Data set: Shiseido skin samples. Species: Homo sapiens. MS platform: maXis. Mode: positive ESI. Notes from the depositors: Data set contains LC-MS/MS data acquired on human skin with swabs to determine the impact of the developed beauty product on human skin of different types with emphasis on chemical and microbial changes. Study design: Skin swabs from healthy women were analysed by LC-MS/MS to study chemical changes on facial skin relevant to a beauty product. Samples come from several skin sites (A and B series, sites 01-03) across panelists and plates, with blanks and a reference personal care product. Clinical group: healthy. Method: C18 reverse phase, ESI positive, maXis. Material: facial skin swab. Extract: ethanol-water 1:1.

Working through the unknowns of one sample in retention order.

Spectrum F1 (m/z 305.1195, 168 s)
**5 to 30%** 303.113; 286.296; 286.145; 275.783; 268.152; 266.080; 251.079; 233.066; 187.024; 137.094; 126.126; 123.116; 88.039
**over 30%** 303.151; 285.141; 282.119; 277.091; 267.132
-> Small ions: 126.126 C8H16N+, 88.039 C3H6NO2+. Formula: undetermined. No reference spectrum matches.

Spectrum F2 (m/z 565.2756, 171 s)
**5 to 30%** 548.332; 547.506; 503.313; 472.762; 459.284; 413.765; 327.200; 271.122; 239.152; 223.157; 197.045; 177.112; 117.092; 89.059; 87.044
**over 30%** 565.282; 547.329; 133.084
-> Small ions: 89.059 C4H9O2+, 87.044 C4H7O2+. Formula: undetermined. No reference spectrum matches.

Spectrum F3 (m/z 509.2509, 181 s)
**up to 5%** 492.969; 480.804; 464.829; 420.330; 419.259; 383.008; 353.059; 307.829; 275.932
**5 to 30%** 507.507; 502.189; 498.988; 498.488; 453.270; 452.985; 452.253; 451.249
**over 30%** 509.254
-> Ion formula probably C28H38NaO7+.
